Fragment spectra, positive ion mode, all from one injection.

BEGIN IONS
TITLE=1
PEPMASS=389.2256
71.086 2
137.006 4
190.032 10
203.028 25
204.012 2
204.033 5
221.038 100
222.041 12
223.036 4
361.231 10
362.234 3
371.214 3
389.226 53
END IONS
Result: Best ion formula, uncertain: C22H33N2O2S+. Estimated probability 0.53. Elutes at 1936 s.
Peaks:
  137.006: C7H5OS+
  203.028: C10H7N2OS+
  221.038: C10H9N2O2S+
  361.231: C21H33N2OS+ loss of CO
  389.226: C22H33N2O2S+ precursor

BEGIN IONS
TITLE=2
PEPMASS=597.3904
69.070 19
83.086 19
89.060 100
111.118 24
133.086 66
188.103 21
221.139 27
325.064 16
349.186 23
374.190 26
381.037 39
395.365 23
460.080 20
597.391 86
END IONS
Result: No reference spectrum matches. Formula: undetermined. By mass alone: 133.086 C6H13O3+, 89.060 C4H9O2+, 83.086 C6H11+, 69.070 C5H9+. Elutes at 1943 s.

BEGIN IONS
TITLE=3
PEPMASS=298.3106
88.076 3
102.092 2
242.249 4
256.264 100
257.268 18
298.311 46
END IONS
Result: Likely formula C19H39NO ([M+H]+, ion C19H40NO+). Estimated probability 0.88. Elutes at 1929 s.
Peaks:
  256.264: C16H34NO+ loss of C3H6
  298.311: C19H40NO+ precursor

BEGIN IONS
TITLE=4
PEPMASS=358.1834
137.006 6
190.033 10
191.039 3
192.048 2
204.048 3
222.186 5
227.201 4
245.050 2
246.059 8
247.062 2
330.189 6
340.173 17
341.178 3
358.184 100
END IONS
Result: Likely formula C21H27NO2S ([M+H]+, ion C21H28NO2S+). Estimated probability 0.79. Elutes at 1933 s.
Peaks:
  137.006: C7H5OS+
  191.039: C10H9NOS+•
  192.048: C10H10NOS+
  204.048: C11H10NOS+
  222.186: C14H24NO+
  246.059: C13H12NO2S+
  330.189: C20H28NOS+ loss of CO
  340.173: C21H26NOS+ loss of H2O
  358.184: C21H28NO2S+ precursor

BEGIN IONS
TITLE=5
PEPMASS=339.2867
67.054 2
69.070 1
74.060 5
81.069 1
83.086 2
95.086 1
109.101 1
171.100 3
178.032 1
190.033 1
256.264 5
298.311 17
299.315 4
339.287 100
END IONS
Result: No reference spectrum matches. Formula: undetermined. By mass alone: 109.101 C8H13+, 95.086 C7H11+, 83.086 C6H11+, 74.060 C3H8NO+, 69.070 C5H9+, 67.054 C5H7+. Elutes at 1932 s.

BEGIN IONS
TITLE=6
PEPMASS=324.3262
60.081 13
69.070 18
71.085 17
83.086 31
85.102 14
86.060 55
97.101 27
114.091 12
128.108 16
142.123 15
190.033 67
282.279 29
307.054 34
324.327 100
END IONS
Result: Best ion formula, uncertain: C21H42NO+. Estimated probability 0.65. Elutes at 1953 s.
Peaks:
  60.081: C3H10N+
  69.070: C5H9+
  71.085: C5H11+
  83.086: C6H11+
  85.102: C6H13+
  86.060: C4H8NO+
  97.101: C7H13+
  114.091: C6H12NO+
  128.108: C7H14NO+
  142.123: C8H16NO+
  282.279: C18H36NO+ loss of C3H6
  324.327: C21H42NO+ precursor

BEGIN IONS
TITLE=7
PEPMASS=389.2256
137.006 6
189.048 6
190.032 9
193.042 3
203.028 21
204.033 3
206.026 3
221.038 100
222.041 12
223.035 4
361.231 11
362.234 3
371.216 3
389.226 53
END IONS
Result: Best ion formula, uncertain: C22H33N2O2S+. Estimated probability 0.53. Elutes at 1939 s.
Peaks:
  137.006: C7H5OS+
  189.048: C10H9N2S+
  203.028: C10H7N2OS+
  221.038: C10H9N2O2S+
  361.231: C21H33N2OS+ loss of CO
  389.226: C22H33N2O2S+ precursor

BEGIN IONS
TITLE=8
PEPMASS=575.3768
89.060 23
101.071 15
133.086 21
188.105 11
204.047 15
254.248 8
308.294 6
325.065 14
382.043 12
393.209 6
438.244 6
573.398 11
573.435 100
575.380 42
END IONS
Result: Best ion formula, uncertain: C28H56NaO10+. This scan alone may not settle the call. Elutes at 1953 s.

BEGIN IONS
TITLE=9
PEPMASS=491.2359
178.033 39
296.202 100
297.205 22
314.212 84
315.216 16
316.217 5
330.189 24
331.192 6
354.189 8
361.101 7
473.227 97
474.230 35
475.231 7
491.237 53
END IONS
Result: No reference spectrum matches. Tentative formulas, best first: C23H36N2NaO8+ (85% of fragment height). Top candidate: [M+Na]+ of C23H36N2O8. Under C23H36N2NaO8+: fragments: 473.227 C23H34N2NaO7+, 361.101 C15H18N2NaO7+, 354.189 C16H29NNaO6+, 330.189 C14H29NNaO6+, 314.212 C20H28NO2+, 296.202 C20H26NO+, 178.033 C3H9NNaO6+. Precursor loses H2O to 473.227. Elutes at 1946 s.

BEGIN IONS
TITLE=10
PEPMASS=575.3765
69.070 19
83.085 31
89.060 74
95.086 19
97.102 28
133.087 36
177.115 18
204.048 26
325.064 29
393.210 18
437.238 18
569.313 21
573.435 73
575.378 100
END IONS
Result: Best ion formula, uncertain: C28H56NaO10+. This scan alone may not settle the call. Elutes at 1952 s.

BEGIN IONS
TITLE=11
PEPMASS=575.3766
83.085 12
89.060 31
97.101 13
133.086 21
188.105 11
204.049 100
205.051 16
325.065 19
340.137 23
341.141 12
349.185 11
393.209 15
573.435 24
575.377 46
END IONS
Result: The ion is C28H56NaO10+. This scan alone may not settle the call. Elutes at 1947 s.

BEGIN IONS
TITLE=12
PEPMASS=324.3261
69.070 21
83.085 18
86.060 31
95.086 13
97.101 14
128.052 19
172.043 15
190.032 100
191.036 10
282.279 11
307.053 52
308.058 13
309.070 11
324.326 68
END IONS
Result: Best ion formula, uncertain: C21H42NO+. This scan alone may not settle the call. Elutes at 1950 s.

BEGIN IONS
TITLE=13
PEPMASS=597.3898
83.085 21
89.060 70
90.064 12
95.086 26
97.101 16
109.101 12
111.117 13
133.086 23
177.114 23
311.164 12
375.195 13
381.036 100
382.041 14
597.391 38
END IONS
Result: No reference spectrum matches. Formula: undetermined. By mass alone: 133.086 C6H13O3+, 111.117 C8H15+, 109.101 C8H13+, 97.101 C7H13+, 95.086 C7H11+, 89.060 C4H9O2+, 83.085 C6H11+. Elutes at 1941 s.

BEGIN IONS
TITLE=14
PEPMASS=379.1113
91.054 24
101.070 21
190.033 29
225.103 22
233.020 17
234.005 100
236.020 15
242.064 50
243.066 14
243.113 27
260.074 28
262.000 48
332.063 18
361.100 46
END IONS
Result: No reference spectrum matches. Formula: undetermined. Elutes at 1944 s.

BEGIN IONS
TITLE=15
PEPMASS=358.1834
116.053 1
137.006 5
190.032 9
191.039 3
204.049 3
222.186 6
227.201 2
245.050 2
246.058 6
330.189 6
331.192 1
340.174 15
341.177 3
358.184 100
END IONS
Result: Likely formula C21H27NO2S ([M+H]+, ion C21H28NO2S+). Estimated probability 0.79. Elutes at 1934 s.
Peaks:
  116.053: C5H10NS+
  137.006: C7H5OS+
  204.049: C11H10NOS+
  222.186: C14H24NO+
  245.050: C13H11NO2S+•
  246.058: C13H12NO2S+
  330.189: C20H28NOS+ loss of CO
  340.174: C21H26NOS+ loss of H2O
  358.184: C21H28NO2S+ precursor

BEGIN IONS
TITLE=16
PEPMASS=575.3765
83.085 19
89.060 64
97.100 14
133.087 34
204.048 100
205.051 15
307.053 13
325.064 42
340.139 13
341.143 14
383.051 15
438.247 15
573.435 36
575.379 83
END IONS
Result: The ion is C28H56NaO10+. This scan alone may not settle the call. Elutes at 1948 s.

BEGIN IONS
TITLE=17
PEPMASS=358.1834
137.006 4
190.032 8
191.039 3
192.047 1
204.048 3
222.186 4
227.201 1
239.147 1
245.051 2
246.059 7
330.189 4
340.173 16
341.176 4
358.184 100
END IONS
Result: Likely formula C21H27NO2S ([M+H]+, ion C21H28NO2S+). Estimated probability 0.79. Elutes at 1936 s.
Peaks:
  137.006: C7H5OS+
  191.039: C10H9NOS+•
  192.047: C10H10NOS+
  204.048: C11H10NOS+
  222.186: C14H24NO+
  239.147: C14H23OS+
  245.051: C13H11NO2S+•
  246.059: C13H12NO2S+
  330.189: C20H28NOS+ loss of CO
  340.173: C21H26NOS+ loss of H2O
  358.184: C21H28NO2S+ precursor

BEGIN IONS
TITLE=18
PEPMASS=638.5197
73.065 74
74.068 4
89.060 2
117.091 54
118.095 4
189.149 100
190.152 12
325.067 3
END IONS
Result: Best ion formula, uncertain: C34H72NO9+. Estimated probability 0.68. Elutes at 1927 s.
Peaks:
  73.065: C4H9O+
  117.091: C6H13O2+
  189.149: C10H21O3+

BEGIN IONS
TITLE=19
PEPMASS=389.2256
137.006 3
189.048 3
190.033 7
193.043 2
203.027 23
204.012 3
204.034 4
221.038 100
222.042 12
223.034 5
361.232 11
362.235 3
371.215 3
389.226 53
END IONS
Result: Best ion formula, uncertain: C22H33N2O2S+. Estimated probability 0.53. Elutes at 1937 s.
Peaks:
  203.027: C10H7N2OS+
  221.038: C10H9N2O2S+
  361.232: C21H33N2OS+ loss of CO
  389.226: C22H33N2O2S+ precursor

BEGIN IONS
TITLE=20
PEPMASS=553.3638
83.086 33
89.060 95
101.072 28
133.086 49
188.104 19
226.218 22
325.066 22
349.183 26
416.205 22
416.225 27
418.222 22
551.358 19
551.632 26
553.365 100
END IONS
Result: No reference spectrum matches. Formula: undetermined. By mass alone: 133.086 C6H13O3+, 89.060 C4H9O2+, 83.086 C6H11+. Elutes at 1952 s.

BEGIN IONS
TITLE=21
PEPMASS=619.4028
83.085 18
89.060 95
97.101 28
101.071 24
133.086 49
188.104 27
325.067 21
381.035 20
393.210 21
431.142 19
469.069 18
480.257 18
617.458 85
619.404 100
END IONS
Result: Best ion formula, uncertain: C30H60NaO11+. Elutes at 1939 s.

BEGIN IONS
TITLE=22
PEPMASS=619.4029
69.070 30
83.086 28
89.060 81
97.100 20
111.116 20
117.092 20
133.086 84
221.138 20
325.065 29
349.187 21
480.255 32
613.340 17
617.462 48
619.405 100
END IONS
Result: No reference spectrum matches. Formula: undetermined. By mass alone: 117.092 C6H13O2+, 111.116 C8H15+, 89.060 C4H9O2+, 83.086 C6H11+, 69.070 C5H9+. Elutes at 1938 s.

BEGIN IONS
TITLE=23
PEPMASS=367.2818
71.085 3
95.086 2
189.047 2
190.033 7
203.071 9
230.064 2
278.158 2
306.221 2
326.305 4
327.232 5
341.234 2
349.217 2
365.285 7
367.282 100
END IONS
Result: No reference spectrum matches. Formula: undetermined. Elutes at 1933 s.

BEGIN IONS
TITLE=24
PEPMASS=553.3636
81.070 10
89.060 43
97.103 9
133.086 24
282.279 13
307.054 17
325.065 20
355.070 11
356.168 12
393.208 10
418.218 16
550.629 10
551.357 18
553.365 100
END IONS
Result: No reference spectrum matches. Formula: undetermined. By mass alone: 133.086 C6H13O3+, 89.060 C4H9O2+, 81.070 C6H9+. Elutes at 1953 s.

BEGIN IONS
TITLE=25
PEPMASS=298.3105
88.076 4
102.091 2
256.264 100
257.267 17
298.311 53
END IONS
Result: Likely formula C19H39NO ([M+H]+, ion C19H40NO+). Likely class: Fatty Acyls. Estimated probability 0.99. Elutes at 1931 s.
Peaks:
  88.076: C4H10NO+
  256.264: C16H34NO+ loss of C3H6
  298.311: C19H40NO+ precursor
Chance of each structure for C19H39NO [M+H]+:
  Hexadecanoic acid propylamide, CCCCCCCCCCCCCCCC(=O)NCCC, p=0.15
  Palmitoylisopropylamide, CCCCCCCCCCCCCCCC(=O)NC(C)C, p=0.09
  other, p=0.76

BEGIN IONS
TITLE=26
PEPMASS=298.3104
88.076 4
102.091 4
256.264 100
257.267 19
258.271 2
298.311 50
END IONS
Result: Likely formula C19H39NO ([M+H]+, ion C19H40NO+). Estimated probability 0.88. Elutes at 1933 s.
Peaks:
  88.076: C4H10NO+
  256.264: C16H34NO+ loss of C3H6
  298.311: C19H40NO+ precursor

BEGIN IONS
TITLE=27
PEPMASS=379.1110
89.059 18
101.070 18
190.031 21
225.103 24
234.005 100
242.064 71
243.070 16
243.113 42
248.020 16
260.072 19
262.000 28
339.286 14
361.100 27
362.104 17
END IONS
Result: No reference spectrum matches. Formula: undetermined. Precursor loses H2O to 361.100. By mass alone: 89.059 C4H9O2+. Elutes at 1945 s.

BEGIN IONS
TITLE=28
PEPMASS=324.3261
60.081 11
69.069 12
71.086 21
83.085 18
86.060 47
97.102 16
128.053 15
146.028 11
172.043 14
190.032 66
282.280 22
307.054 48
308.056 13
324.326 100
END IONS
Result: Best ion formula, uncertain: C21H42NO+. Estimated probability 0.65. Elutes at 1951 s.
Peaks:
  60.081: C3H10N+
  69.069: C5H9+
  71.086: C5H11+
  83.085: C6H11+
  86.060: C4H8NO+
  97.102: C7H13+
  282.280: C18H36NO+ loss of C3H6
  324.326: C21H42NO+ precursor

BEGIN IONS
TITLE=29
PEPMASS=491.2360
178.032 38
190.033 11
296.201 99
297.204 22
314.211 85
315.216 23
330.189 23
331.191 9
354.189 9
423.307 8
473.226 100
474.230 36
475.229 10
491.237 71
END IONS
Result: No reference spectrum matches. Tentative formulas, best first: C23H36N2NaO8+ (83% of fragment height). Precursor loses H2O to 473.226. Elutes at 1949 s.

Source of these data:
Species: Pseudomonas aeruginosa
Mass spectrometer: maXis
Preparation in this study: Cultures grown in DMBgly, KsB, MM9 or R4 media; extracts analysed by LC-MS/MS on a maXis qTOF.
Sample metadata: medium: DMBgly; strain: TUEPA
Data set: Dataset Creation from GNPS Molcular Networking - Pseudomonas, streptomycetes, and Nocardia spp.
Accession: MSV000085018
